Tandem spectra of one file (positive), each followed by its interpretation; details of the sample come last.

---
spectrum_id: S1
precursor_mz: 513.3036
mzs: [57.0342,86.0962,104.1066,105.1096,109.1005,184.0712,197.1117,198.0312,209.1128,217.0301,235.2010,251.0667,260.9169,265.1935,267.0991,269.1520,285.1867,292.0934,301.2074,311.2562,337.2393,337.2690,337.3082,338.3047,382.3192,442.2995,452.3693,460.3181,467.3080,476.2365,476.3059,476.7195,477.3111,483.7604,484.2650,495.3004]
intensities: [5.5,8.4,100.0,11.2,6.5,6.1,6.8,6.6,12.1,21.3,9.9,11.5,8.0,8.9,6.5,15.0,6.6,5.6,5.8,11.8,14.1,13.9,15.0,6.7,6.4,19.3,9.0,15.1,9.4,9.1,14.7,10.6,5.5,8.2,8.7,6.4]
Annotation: Precursor loses C6H8O6 to 337.2690. Small ions: 104.1066 C5H14NO+, 86.0962 C5H12N+, 57.0342 C3H5O+. Often a marker: 104.1066 (choline); isomers are possible.

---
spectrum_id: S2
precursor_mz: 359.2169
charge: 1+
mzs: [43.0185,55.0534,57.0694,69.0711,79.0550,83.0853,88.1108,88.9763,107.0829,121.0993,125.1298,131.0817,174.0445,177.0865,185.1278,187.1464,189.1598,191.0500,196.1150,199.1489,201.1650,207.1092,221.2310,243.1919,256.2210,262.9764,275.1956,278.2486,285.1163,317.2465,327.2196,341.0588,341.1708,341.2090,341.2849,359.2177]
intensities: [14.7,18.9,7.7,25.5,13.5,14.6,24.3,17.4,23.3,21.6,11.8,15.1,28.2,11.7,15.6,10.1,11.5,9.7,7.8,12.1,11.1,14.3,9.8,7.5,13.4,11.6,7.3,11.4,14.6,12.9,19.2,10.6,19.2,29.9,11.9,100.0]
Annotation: Small ions: 88.1108 C5H14N+, 83.0853 C6H11+, 79.0550 C6H7+, 57.0694 C4H9+, 55.0534 C4H7+, 43.0185 C2H3O+.

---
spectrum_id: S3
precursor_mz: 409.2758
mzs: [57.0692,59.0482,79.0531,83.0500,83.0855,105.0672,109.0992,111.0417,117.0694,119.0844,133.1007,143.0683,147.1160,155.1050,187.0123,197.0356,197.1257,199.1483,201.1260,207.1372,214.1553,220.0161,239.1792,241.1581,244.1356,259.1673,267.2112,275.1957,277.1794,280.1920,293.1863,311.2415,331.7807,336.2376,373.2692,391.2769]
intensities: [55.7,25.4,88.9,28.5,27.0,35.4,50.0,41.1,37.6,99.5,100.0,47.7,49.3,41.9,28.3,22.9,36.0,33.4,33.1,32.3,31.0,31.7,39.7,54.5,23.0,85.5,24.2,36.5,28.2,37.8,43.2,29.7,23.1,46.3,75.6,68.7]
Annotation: Small ions: 133.1007 C10H13+, 117.0694 C9H9+, 83.0855 C6H11+, 83.0500 C5H7O+, 59.0482 C3H7O+, 57.0692 C4H9+.

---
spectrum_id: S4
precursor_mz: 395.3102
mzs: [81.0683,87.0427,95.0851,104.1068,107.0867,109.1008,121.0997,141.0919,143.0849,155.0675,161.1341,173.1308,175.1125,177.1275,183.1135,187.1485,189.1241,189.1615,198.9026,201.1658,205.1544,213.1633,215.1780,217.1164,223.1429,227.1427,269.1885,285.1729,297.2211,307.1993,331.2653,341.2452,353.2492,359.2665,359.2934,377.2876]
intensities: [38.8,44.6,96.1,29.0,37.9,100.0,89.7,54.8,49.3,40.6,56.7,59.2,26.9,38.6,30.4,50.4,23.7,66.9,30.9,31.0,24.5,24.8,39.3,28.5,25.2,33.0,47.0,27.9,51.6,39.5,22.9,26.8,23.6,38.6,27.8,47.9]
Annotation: Small ions: 143.0849 C11H11+, 141.0919 C8H13O2+, 109.1008 C8H13+, 104.1068 C5H14NO+, 95.0851 C7H11+. Often a marker: 104.1068 (choline); isomers are possible.

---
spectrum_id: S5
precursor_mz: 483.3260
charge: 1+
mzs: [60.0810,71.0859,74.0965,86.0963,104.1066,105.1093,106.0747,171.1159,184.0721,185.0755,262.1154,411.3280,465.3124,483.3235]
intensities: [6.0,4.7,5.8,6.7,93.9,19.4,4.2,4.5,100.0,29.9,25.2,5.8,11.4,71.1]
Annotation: Precursor loses H2O to 465.3124. Small ions: 104.1066 C5H14NO+, 86.0963 C5H12N+, 74.0965 C4H12N+, 60.0810 C3H10N+. Often a marker: 104.1066 (choline); isomers are possible.

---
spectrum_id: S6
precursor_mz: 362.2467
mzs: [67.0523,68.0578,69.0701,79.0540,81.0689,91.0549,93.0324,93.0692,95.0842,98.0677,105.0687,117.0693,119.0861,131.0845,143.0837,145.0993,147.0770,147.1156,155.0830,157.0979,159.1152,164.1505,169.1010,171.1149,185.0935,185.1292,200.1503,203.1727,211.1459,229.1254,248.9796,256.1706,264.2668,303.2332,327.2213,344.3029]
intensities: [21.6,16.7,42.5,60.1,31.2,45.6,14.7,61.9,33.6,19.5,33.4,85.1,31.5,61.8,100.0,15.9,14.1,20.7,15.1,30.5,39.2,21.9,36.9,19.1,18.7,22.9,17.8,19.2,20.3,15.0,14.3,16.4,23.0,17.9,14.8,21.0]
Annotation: Small ions: 169.1010 C13H13+, 119.0861 C9H11+, 117.0693 C9H9+, 91.0549 C7H7+, 79.0540 C6H7+, 69.0701 C5H9+. Often a marker: 91.0549 (benzyl or tropylium); isomers are possible.

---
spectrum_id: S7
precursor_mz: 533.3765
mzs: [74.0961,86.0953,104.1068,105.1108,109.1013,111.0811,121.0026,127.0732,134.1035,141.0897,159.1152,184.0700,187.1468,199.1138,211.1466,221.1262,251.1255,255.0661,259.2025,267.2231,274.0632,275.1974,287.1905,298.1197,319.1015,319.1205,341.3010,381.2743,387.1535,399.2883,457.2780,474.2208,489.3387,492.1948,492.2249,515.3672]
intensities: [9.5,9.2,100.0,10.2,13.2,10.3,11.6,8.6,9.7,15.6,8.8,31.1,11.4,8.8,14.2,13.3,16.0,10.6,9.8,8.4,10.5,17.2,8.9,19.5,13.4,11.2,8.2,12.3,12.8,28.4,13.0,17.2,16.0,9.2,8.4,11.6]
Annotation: Precursor loses H2O to 515.3672. Small ions: 111.0811 C7H11O+, 109.1013 C8H13+, 104.1068 C5H14NO+, 86.0953 C5H12N+, 74.0961 C4H12N+. Often a marker: 104.1068 (choline); isomers are possible.

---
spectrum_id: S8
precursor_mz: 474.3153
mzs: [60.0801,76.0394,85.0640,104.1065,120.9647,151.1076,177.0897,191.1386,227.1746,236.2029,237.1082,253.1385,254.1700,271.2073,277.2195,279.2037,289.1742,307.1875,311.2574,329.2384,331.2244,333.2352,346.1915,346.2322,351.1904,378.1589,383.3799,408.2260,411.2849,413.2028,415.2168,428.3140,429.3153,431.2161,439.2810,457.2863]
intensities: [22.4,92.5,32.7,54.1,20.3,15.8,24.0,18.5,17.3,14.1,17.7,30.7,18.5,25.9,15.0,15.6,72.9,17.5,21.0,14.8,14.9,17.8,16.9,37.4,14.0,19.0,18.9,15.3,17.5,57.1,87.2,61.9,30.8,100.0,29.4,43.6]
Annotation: Precursor loses NH3 to 457.2863. Small ions: 104.1065 C5H14NO+, 76.0394 C2H6NO2+, 60.0801 C3H10N+. Often a marker: 104.1065 (choline); isomers are possible.

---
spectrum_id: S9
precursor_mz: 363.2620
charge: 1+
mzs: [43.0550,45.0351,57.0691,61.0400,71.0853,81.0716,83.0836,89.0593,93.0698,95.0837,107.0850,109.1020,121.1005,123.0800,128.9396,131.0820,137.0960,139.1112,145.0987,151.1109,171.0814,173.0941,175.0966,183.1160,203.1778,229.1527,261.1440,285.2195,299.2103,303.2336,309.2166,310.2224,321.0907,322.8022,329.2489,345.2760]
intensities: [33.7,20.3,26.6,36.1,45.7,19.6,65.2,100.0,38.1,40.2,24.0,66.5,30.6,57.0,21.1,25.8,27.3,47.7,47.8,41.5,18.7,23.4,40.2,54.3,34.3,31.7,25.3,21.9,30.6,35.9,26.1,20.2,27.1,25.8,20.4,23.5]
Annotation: Small ions: 121.1005 C9H13+, 109.1020 C8H13+, 107.0850 C8H11+, 93.0698 C7H9+, 89.0593 C4H9O2+, 71.0853 C5H11+, 57.0691 C4H9+, 43.0550 C3H7+. Often a marker: 89.0593 (polyethylene glycol unit); isomers are possible.

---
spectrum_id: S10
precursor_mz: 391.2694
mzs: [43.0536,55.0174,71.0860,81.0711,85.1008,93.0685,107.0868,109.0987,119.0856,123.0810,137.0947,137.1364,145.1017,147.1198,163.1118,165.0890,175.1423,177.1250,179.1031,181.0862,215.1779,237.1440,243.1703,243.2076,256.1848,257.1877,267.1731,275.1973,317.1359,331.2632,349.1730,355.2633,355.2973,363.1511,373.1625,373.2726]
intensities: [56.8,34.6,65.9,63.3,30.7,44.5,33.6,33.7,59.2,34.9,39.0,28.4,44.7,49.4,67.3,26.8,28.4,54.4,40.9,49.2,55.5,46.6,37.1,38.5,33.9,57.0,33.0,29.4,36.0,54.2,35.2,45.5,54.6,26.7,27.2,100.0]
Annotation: Small ions: 145.1017 C11H13+, 123.0810 C8H11O+, 119.0856 C9H11+, 85.1008 C6H13+, 71.0860 C5H11+, 55.0174 C3H3O+, 43.0536 C3H7+.

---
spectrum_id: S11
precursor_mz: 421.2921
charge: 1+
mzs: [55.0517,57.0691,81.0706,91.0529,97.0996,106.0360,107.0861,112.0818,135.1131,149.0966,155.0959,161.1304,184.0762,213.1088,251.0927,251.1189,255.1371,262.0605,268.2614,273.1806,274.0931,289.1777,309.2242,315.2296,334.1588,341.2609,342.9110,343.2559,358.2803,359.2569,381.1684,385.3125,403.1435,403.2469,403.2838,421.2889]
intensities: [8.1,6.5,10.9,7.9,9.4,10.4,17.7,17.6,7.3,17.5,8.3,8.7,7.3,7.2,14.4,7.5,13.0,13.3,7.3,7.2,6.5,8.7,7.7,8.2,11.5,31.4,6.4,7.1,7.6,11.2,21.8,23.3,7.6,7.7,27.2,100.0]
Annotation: Precursor loses HCl to 385.3125. Small ions: 149.0966 C10H13O+, 107.0861 C8H11+, 81.0706 C6H9+, 57.0691 C4H9+.

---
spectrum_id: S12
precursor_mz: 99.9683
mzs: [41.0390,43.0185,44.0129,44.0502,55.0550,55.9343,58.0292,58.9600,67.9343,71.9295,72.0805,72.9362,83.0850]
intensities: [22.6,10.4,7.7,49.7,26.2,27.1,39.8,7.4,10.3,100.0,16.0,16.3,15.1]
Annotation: Unassigned.

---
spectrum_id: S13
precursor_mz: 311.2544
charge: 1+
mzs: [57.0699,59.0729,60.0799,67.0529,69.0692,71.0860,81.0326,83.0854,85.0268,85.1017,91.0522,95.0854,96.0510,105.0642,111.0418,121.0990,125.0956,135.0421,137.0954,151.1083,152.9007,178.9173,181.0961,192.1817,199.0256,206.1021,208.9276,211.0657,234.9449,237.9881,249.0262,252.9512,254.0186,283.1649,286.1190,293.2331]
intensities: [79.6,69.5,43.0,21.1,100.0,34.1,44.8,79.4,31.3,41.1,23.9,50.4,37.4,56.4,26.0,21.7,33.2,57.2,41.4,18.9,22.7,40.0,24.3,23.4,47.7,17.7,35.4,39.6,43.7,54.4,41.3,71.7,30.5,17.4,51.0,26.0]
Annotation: Small ions: 95.0854 C7H11+, 85.1017 C6H13+, 83.0854 C6H11+, 71.0860 C5H11+, 69.0692 C5H9+, 60.0799 C3H10N+, 57.0699 C4H9+.

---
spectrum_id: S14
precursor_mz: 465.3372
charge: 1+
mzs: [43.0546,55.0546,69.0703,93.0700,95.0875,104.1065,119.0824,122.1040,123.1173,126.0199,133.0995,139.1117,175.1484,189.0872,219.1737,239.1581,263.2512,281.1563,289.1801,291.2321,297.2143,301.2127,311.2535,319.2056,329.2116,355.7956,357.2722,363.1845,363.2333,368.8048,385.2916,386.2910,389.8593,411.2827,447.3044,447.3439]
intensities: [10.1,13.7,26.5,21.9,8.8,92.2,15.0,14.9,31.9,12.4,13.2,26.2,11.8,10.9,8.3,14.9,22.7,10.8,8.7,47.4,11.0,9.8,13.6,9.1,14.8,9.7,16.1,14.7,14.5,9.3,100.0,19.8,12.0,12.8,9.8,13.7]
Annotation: Small ions: 123.1173 C9H15+, 104.1065 C5H14NO+, 93.0700 C7H9+, 69.0703 C5H9+, 55.0546 C4H7+, 43.0546 C3H7+. Often a marker: 104.1065 (choline); isomers are possible.

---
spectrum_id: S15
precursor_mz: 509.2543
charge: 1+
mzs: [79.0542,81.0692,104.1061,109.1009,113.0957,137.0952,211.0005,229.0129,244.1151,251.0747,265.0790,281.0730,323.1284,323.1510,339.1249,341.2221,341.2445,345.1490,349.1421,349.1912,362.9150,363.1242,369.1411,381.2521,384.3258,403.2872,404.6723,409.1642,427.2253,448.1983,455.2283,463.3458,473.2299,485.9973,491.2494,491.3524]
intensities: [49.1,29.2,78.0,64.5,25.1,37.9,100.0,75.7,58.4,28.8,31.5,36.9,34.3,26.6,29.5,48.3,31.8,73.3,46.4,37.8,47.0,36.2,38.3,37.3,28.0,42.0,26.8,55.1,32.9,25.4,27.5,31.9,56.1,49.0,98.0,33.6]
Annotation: Best ion formula, uncertain: C30H37O7+. A better scan would help confirm this.

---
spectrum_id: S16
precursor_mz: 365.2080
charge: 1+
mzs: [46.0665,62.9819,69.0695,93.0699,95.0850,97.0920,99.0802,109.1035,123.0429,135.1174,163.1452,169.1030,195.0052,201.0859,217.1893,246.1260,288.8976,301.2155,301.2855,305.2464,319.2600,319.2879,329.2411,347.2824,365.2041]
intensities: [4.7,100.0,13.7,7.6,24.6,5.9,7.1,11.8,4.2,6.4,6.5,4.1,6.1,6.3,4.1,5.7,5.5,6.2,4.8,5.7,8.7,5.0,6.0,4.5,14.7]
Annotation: Small ions: 135.1174 C10H15+, 95.0850 C7H11+, 93.0699 C7H9+, 69.0695 C5H9+.

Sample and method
Source: Homo sapiens
Instrument: 6545 Q-TOF LC/MS
Study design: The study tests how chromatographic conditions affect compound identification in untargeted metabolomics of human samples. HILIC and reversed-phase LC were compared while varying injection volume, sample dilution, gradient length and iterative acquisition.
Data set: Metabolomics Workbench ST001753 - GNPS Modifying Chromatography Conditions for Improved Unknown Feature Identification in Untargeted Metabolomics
Tags: GNPS
